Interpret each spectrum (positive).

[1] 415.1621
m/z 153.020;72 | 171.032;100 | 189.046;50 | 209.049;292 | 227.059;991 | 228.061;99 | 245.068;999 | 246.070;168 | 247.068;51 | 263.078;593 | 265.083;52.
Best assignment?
Formula candidates: C20H23N4O6+, score 0.16. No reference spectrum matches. Retention time: 267 s.

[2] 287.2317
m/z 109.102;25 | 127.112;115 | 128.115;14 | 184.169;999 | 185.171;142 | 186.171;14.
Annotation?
[M+H]+ of C15H30N2O3, probably carboxymethyl-dimethyl-[3-(octanoylamino)propyl]azanium, CCCCCCCC(=O)NCCC[N+](C)(C)CC(=O)[O-]. Retention time: 275 s.
Structure candidates for C15H30N2O3 [M+H]+, most likely first: carboxymethyl-dimethyl-[3-(octanoylamino)propyl]azanium, CCCCCCCC(=O)NCCC[N+](C)(C)CC(=O)[O-] (0.82); not listed (0.18)
Peak formulas, by exact mass: 127.112 C8H15O+ (piece *C(=O)CCCCCCC); 184.169 C11H22NO+ (piece *CCCNC(=O)CCCCCCC)

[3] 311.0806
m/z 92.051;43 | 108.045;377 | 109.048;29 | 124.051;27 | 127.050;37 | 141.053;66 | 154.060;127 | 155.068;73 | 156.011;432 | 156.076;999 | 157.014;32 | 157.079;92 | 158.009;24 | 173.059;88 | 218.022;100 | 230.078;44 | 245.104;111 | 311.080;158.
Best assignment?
[M+H]+ of C12H14N4O4S, probably Sulfadimethoxine, COc1cc(NS(=O)(=O)c2ccc(N)cc2)nc(OC)n1. Retention time: 293 s.
Structure candidates for C12H14N4O4S [M+H]+, most likely first: Sulfadimethoxine, COc1cc(NS(=O)(=O)c2ccc(N)cc2)nc(OC)n1 (0.78); sulphamoprine, COc1cc(OC)nc(NS(=O)(=O)c2ccc(N)cc2)n1 (0.09); Sulfadoxine, COc1ncnc(NS(=O)(=O)c2ccc(N)cc2)c1OC (0.05); not listed (0.08)
Peak formulas, by exact mass: 108.045 C6H6NO+; 154.060 C6H8N3O2+ (piece *Nc1cc(OC)nc(OC)n1); 156.011 C6H6NO2S+ (piece *S(=O)(=O)c1ccc(N)cc1); 156.076 C6H10N3O2+ (piece *Nc1cc(OC)nc(OC)n1); 245.104 C12H13N4O2+ (H2O2S lost); 311.080 precursor

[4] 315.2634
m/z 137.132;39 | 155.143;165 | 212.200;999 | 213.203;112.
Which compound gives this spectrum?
[M+H]+ of C17H34N2O3; best candidate, uncertain: 2-[3-(decanoylamino)propyl-dimethylazaniumyl]acetate, CCCCCCCCCC(=O)NCCC[N+](C)(C)CC(=O)[O-]. Retention time: 334 s.
Structure candidates for C17H34N2O3 [M+H]+, most likely first: 2-[3-(decanoylamino)propyl-dimethylazaniumyl]acetate, CCCCCCCCCC(=O)NCCC[N+](C)(C)CC(=O)[O-] (0.54); not listed (0.46)
Peak formulas, by exact mass: 155.143 C10H19O+; 212.200 C13H26NO+

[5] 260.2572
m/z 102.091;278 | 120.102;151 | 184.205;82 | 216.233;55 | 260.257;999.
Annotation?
Tentatively decyl-bis(2-hydroxyethyl)-methylazanium, CCCCCCCCCC[N+](C)(CCO)CCO or a related isomer (C15H34NO2, [M]+). Retention time: 336 s.
Structure candidates for C15H34NO2 [M]+, most likely first: decyl-bis(2-hydroxyethyl)-methylazanium, CCCCCCCCCC[N+](C)(CCO)CCO (0.68); not listed (0.32)
Peak formulas, by exact mass: 102.091 C5H12NO+; 120.102 C5H14NO2+; 184.205 C12H26N+ (C3H8O2 lost); 216.233 C13H30NO+ (C2H4O lost); 260.257 precursor

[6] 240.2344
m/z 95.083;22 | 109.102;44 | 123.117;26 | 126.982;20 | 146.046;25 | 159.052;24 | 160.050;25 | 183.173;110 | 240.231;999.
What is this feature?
Best ion formula, uncertain: C15H30NO+. A better scan would help confirm this. Retention time: 379 s.
Peak formulas, by exact mass: 109.102 C8H13+; 123.117 C9H15+; 183.173 C12H23O+ (C3H7N lost); 240.231 precursor

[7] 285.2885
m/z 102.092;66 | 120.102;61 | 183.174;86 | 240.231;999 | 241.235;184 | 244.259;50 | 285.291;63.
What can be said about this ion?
[M+H]+ of C17H36N2O; probably N-[3-(Dimethylamino)propyl]dodecanamide, CCCCCCCCCCCC(=O)NCCCN(C)C or a near isomer. Retention time: 386 s.
Structure candidates for C17H36N2O [M+H]+, most likely first: N-[3-(Dimethylamino)propyl]dodecanamide, CCCCCCCCCCCC(=O)NCCCN(C)C (0.89); not listed (0.11)
Peak formulas, by exact mass: 102.092 C5H12NO+; 183.174 C12H23O+; 240.231 C15H30NO+ (C2H7N lost); 285.291 precursor

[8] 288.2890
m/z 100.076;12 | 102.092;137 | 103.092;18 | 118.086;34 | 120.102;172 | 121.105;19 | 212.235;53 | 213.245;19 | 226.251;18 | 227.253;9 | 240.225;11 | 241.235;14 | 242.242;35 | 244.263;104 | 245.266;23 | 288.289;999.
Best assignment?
Tentatively dodecyl-bis(2-hydroxyethyl)-methylazanium, CCCCCCCCCCCC[N+](C)(CCO)CCO or a related isomer (C17H38NO2, [M]+). Class: Organonitrogen compounds. Retention time: 388 s.
Structure candidates for C17H38NO2 [M]+, most likely first: dodecyl-bis(2-hydroxyethyl)-methylazanium, CCCCCCCCCCCC[N+](C)(CCO)CCO (0.54); not listed (0.46)
Peak formulas, by exact mass: 100.076 C5H10NO+; 102.092 C5H12NO+; 118.086 C5H12NO2+; 120.102 C5H14NO2+; 212.235 C14H30N+ (C3H8O2 lost); 226.251 C15H32N+ (C2H6O2 lost); 244.263 C15H34NO+ (C2H4O lost); 288.289 precursor

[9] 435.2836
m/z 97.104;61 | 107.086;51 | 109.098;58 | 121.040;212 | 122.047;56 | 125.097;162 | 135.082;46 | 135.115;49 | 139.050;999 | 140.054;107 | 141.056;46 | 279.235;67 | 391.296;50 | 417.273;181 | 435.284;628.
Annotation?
Likely formula C24H38N2O5 ([M+H]+, ion C24H39N2O5+). Retention time: 390 s.
Peak formulas, by exact mass: 107.086 C8H11+; 121.040 C6H5N2O+; 125.097 C8H13O+; 135.082 C9H11O+; 135.115 C10H15+; 139.050 C6H7N2O2+; 391.296 C23H39N2O3+ (CO2 lost); 417.273 C24H37N2O4+ (H2O lost); 435.284 precursor

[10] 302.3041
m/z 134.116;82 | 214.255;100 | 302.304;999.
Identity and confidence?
Likely formula C18H40NO2 ([M]+, ion C18H40NO2+). Class: Organonitrogen compounds. Retention time: 397 s.
Structure candidates for C18H40NO2 [M]+, most likely first: dodecyl-(2-hydroxy-3-methoxypropyl)-dimethylazanium, CCCCCCCCCCCC[N+](C)(C)CC(O)COC (0.25); dodecyl-[2-(2-hydroxyethoxy)ethyl]-dimethylazanium, CCCCCCCCCCCC[N+](C)(C)CCOCCO (0.08); CCCCCCCCCCCC[N+](C)(C)CCC(O)CO (in silico) (0.05); not listed (0.62)
Peak formulas, by exact mass: 134.116 C6H16NO2+; 214.255 C14H32N+ (C4H8O2 lost); 302.304 precursor

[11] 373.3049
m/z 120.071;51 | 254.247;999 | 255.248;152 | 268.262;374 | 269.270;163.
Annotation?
Tentatively CCCCCCCCCCCCCC(=O)NCCN(CCO)CC(=O)O or a related isomer (C20H40N2O4, [M+H]+). Retention time: 422 s.
Structure candidates for C20H40N2O4 [M+H]+, most likely first: CCCCCCCCCCCCCC(=O)NCCN(CCO)CC(=O)O (0.66); not listed (0.34)
Peak formulas, by exact mass: 254.247 C16H32NO+; 268.262 C17H34NO+

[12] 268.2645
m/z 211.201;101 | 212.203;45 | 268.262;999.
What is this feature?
Best ion formula, uncertain: C17H34NO+. A better scan would help confirm this. Retention time: 425 s.

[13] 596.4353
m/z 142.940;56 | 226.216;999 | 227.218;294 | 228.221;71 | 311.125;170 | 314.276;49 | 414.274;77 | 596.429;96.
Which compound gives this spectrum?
Likely formula C30H61NO10 ([M+H]+, ion C30H62NO10+). A better scan would help confirm this. Retention time: 435 s.
Peak formulas, by exact mass: 226.216 C14H28NO+; 414.274 C18H40NO9+; 596.429 precursor

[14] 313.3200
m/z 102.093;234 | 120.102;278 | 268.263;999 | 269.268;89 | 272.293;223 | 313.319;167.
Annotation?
Best ion formula, uncertain: C19H41N2O+. Retention time: 436 s.
Structure candidates for C19H40N2O [M+H]+, most likely first: N-[2-(dimethylamino)ethyl]pentadecanamide, CCCCCCCCCCCCCCC(=O)NCCN(C)C (0.23); N-[3-(dimethylamino)propyl]tetradecanamide, CCCCCCCCCCCCCC(=O)NCCCN(C)C (0.04); not listed (0.73)
Peak formulas, by exact mass: 102.093 C5H12NO+; 268.263 C17H34NO+ (C2H7N lost); 272.293 C17H38NO+ (C2H3N lost); 313.319 precursor

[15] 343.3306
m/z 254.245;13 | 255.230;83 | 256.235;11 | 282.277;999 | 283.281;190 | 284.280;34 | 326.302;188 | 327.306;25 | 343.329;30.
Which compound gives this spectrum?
Likely formula C20H42N2O2 ([M+H]+, ion C20H43N2O2+). Retention time: 462 s.
Structure candidates for C20H42N2O2 [M+H]+, most likely first: N-[2-(2-hydroxyethylamino)ethyl]hexadecanamide, CCCCCCCCCCCCCCCC(=O)NCCNCCO (0.30); CCCCCCCCCCCCCCCC(=O)N(CCN)CCO (in silico) (0.09); not listed (0.61)
Peak formulas, by exact mass: 255.230 C16H31O2+ (C4H12N2 lost); 282.277 C18H36NO+ (C2H7NO lost); 326.302 C20H40NO2+ (NH3 lost); 343.329 precursor

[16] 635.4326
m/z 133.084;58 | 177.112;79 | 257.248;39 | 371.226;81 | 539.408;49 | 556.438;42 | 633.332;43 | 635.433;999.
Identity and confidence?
Likely formula C31H64O11 ([M+Na]+, ion C31H64NaO11+). Another ion of the same compound would help confirm this. Retention time: 496 s.
Peak formulas, by exact mass: 257.248 C16H33O2+; 371.226 C16H35O9+; 635.433 precursor

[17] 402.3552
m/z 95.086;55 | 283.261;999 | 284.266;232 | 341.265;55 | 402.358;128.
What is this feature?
[M]+ of C23H48NO4; probably 2-hexadecanoyloxyethyl-bis(2-hydroxyethyl)-methylazanium, CCCCCCCCCCCCCCCC(=O)OCC[N+](C)(CCO)CCO or a near isomer. Retention time: 498 s.
Structure candidates, most likely first: 2-hexadecanoyloxyethyl-bis(2-hydroxyethyl)-methylazanium, CCCCCCCCCCCCCCCC(=O)OCC[N+](C)(CCO)CCO as [M]+ (0.70); 2-[2-[2-(methylamino)ethoxy]ethoxy]ethyl hexadecanoate, CCCCCCCCCCCCCCCC(=O)OCCOCCOCCNC as [M+H]+ (0.05); not listed (0.25)
Peak formulas, by exact mass: 95.086 C7H11+; 283.261 C18H35O2+; 402.358 precursor

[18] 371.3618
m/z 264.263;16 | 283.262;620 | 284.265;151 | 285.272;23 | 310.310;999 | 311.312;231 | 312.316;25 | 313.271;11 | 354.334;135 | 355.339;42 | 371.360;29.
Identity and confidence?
Likely formula C22H46N2O2 ([M+H]+, ion C22H47N2O2+). Retention time: 504 s.
Structure candidates for C22H46N2O2 [M+H]+, most likely first: N-[2-(2-hydroxyethylamino)ethyl]octadecanamide, CCCCCCCCCCCCCCCCCC(=O)NCCNCCO (0.30); N-(2-aminoethyl)-N-(2-hydroxyethyl)octadecanamide, CCCCCCCCCCCCCCCCCC(=O)N(CCN)CCO (0.03); not listed (0.67)
Peak formulas, by exact mass: 283.262 C18H35O2+ (C4H12N2 lost); 310.310 C20H40NO+ (C2H7NO lost); 354.334 C22H44NO2+ (NH3 lost); 371.360 precursor

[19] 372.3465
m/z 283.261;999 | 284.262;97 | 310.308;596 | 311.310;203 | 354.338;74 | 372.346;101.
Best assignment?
Likely formula C22H45NO3 ([M+H]+, ion C22H46NO3+). Retention time: 507 s.
Structure candidates for C22H46NO3 [M]+, most likely first: 2-hexadecanoyloxyethyl-(2-hydroxyethyl)-dimethylazanium, CCCCCCCCCCCCCCCC(=O)OCC[N+](C)(C)CCO (0.11); not listed (0.89)
Peak formulas, by exact mass: 283.261 C18H35O2+ (C4H11NO lost); 310.308 C20H40NO+ (C2H6O2 lost); 354.338 C22H44NO2+ (H2O lost); 372.346 precursor

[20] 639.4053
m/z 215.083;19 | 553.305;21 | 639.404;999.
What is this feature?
Best ion formula, uncertain: C35H59O10+. A better scan would help confirm this. Retention time: 508 s.
Structure candidates for C35H58O10 [M+H]+, most likely first: CCCCCCC1C(=O)OC(C)C(O)C=CC=CC=CC=CC=C(C)C(O)CC(O)CC(O)CC(O)CC(O)CC(O)CC1O (0.12); not listed (0.88)
Peak formulas, by exact mass: 215.083 C17H11+; 553.305 C29H45O10+ (C6H14 lost); 639.404 precursor

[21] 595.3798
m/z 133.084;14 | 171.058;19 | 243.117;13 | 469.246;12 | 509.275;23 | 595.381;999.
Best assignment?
Best ion formula, uncertain: C33H55O9+. A better scan would help confirm this. Retention time: 511 s.
Peak formulas, by exact mass: 243.117 C19H15+; 469.246 C24H37O9+; 509.275 C27H41O9+ (C6H14 lost); 595.381 precursor

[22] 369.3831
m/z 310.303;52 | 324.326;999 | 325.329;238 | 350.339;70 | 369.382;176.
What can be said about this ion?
Likely formula C23H48N2O ([M+H]+, ion C23H49N2O+). Retention time: 524 s.
Structure candidates for C23H48N2O [M+H]+, most likely first: Stearamidopropyl dimethylamine, CCCCCCCCCCCCCCCCCC(=O)NCCCN(C)C (0.41); N-[3-(dimethylamino)propyl]-16-methylheptadecanamide, CC(C)CCCCCCCCCCCCCCC(=O)NCCCN(C)C (0.21); N-[1-(dimethylamino)propan-2-yl]octadecanamide, CCCCCCCCCCCCCCCCCC(=O)NC(C)CN(C)C (0.04); not listed (0.34)
Peak formulas, by exact mass: 324.326 C21H42NO+ (C2H7N lost); 369.382 precursor

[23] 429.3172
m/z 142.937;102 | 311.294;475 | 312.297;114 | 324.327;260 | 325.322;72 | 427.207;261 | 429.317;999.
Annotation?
The ion is C22H46NaO6+. Another ion of the same compound would help confirm this. Retention time: 536 s.

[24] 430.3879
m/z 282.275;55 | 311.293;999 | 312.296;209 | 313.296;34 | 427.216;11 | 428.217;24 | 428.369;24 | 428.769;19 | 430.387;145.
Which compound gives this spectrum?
Tentatively bis(2-hydroxyethyl)-methyl-(2-octadecanoyloxyethyl)azanium, CCCCCCCCCCCCCCCCCC(=O)OCC[N+](C)(CCO)CCO or a related isomer (C25H52NO4, [M]+). Retention time: 540 s.
Structure candidates, most likely first: bis(2-hydroxyethyl)-methyl-(2-octadecanoyloxyethyl)azanium, CCCCCCCCCCCCCCCCCC(=O)OCC[N+](C)(CCO)CCO as [M]+ (0.62); 2-(2-prop-2-enoxyethoxy)ethyl octadecanoate, C=CCOCCOCCOC(=O)CCCCCCCCCCCCCCCCC as [M+NH4]+ (0.04); 2-[2-[2-(methylamino)ethoxy]ethoxy]ethyl octadecanoate, CCCCCCCCCCCCCCCCCC(=O)OCCOCCOCCNC as [M+H]+ (0.03); not listed (0.31)
Peak formulas, by exact mass: 311.293 C20H39O2+; 430.387 precursor

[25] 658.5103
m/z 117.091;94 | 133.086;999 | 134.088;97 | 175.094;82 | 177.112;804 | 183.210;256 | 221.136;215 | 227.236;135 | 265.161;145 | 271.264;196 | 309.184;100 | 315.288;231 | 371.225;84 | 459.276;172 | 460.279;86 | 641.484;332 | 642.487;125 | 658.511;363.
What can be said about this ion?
Tentatively C13-Alcohol-10-ethoxylate, CCCCCCCCCCCCCOCCOCCOCCOCCOCCOCCOCCOCCOCCOCCO or a related isomer (C33H68O11, [M+NH4]+). Class: Organooxygen compounds. Retention time: 547 s.
Structure candidates for C33H68O11 [M+NH4]+, most likely first: C13-Alcohol-10-ethoxylate, CCCCCCCCCCCCCOCCOCCOCCOCCOCCOCCOCCOCCOCCOCCO (0.41); CC(C)CCCCCCCCCCOCCOCCOCCOCCOCCOCCOCCOCCOCCOCCO (0.04); not listed (0.55)
Peak formulas, by exact mass: 117.091 C6H13O2+; 183.210 C13H27+; 221.136 C10H21O5+; 227.236 C15H31O+; 265.161 C19H21O+; 271.264 C17H35O2+; 309.184 C21H25O2+; 315.288 C19H39O3+; 371.225 C16H35O9+; 459.276 C20H43O11+; 641.484 C33H69O11+ (NH3 lost); 658.511 precursor

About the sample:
Source given for the study: Homo sapiens
Instrument: maXis
Material: child mattress dust
Health: no asthma
Data set: Mattress Dust
